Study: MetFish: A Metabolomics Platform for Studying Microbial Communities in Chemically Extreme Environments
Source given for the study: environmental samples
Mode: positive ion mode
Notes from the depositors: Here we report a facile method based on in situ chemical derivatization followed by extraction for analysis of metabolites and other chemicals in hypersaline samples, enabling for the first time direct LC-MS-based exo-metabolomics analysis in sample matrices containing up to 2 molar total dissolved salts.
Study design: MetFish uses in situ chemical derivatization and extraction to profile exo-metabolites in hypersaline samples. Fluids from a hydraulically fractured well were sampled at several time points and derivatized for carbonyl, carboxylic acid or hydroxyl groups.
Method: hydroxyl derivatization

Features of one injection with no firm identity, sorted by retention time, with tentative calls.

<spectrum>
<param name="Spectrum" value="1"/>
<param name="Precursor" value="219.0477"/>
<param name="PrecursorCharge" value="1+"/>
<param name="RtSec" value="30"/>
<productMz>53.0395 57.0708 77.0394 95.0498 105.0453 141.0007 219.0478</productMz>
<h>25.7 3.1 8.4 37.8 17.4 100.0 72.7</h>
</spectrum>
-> Likely Diphenylsulfone, O=S(=O)(c1ccccc1)c1ccccc1 (C12H10O2S, [M+H]+). Likely class: Benzene and substituted derivatives.
Fragment ions: 53.0395 = C4H5+ (loss of C8H6O2S) | 77.0394 = C6H5+ phenyl | 95.0498 = C6H7O+ (loss of C6H4OS) | 141.0007 = C6H5O2S+ (piece *S(=O)(=O)c1ccccc1) | 219.0478 = C12H11O2S+ (precursor)
Ranked candidates for C12H10O2S [M+H]+: 89% Diphenylsulfone, O=S(=O)(c1ccccc1)c1ccccc1 | 11% not listed

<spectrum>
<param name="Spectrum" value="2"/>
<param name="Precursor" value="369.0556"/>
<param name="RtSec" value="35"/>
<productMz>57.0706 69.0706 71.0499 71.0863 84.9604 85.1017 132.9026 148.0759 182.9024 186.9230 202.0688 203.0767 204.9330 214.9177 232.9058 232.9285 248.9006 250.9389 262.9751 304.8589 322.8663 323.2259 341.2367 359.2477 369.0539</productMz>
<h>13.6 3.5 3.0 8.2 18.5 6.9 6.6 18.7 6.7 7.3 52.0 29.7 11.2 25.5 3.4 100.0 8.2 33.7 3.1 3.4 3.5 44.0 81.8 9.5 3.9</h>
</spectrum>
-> Best ion formula, uncertain: C19H17N2S3+. This scan alone may not settle the call. Some main peaks are unassigned, so the spectrum may be mixed.

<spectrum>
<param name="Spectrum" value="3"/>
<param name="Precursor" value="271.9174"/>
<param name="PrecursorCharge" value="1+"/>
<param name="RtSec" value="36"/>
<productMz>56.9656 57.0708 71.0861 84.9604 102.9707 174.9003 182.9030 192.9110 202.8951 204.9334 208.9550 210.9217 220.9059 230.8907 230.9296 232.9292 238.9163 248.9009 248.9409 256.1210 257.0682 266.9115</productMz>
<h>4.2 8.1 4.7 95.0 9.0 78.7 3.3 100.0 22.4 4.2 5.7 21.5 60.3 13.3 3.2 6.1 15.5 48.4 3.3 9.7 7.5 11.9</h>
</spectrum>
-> Reads as inorganic or metal-containing ion.

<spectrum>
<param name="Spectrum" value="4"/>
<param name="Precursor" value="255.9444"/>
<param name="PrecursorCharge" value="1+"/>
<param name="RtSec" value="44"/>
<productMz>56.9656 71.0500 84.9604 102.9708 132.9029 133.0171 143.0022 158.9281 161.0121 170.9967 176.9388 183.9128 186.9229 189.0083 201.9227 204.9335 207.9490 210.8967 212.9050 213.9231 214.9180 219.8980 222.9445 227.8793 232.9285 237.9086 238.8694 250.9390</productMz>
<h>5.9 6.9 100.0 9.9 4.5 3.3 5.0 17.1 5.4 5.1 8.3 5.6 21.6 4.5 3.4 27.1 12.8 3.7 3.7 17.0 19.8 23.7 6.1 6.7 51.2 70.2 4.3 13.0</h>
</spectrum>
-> Reads as inorganic or metal-containing ion.

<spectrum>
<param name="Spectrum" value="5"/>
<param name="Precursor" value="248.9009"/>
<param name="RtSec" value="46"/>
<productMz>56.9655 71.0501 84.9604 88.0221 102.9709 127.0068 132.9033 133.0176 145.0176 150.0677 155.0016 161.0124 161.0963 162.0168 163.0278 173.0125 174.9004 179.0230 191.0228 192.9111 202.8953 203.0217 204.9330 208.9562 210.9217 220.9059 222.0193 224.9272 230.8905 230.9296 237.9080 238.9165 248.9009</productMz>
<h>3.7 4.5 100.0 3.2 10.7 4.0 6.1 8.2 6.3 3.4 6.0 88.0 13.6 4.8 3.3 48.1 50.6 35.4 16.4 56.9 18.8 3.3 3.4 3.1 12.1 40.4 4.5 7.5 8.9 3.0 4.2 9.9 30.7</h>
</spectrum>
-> Precursor loses CO to 220.9059, CH2O2 to 202.8953, C2H2O3 to 174.9004. No confident formula. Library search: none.

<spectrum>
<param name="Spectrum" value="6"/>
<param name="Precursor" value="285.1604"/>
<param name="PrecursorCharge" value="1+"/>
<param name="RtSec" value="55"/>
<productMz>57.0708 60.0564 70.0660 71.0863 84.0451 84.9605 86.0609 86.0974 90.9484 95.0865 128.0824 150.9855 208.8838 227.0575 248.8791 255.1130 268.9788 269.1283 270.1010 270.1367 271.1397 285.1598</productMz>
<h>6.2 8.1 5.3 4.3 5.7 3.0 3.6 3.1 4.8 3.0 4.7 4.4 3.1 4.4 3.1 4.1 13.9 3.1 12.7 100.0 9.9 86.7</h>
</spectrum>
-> Best ion formula, uncertain: C17H21N2O2+.
Fragment ions: 57.0708 = C4H9+ | 70.0660 = C4H8N+ | 71.0863 = C5H11+ | 84.0451 = C4H6NO+ | 270.1367 = C16H18N2O2+• | 285.1598 = C17H21N2O2+ (precursor)

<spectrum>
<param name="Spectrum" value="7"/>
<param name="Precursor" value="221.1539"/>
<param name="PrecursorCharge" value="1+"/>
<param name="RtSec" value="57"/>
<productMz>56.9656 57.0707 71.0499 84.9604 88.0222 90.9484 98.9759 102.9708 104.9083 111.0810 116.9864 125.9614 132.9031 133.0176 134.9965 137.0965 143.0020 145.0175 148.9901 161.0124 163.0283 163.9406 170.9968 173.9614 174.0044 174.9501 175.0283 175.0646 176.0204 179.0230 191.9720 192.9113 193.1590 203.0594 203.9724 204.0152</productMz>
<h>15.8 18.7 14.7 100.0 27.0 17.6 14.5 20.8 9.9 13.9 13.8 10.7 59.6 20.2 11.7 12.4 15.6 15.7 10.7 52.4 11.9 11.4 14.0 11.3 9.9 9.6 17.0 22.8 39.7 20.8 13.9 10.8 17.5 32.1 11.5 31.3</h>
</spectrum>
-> Likely formula C14H20O2 ([M+H]+, ion C14H21O2+). Some main peaks are unassigned, so the spectrum may be mixed.

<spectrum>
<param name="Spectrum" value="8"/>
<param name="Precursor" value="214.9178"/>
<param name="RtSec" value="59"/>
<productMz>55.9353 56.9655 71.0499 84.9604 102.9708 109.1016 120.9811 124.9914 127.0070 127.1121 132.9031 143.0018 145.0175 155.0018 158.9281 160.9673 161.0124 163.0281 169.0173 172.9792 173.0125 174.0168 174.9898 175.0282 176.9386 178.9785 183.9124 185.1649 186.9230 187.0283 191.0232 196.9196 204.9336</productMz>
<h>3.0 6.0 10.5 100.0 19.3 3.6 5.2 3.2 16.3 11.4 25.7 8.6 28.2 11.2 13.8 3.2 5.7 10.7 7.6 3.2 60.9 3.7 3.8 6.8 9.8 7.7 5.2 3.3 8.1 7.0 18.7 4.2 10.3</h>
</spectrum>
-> No confident formula. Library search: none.
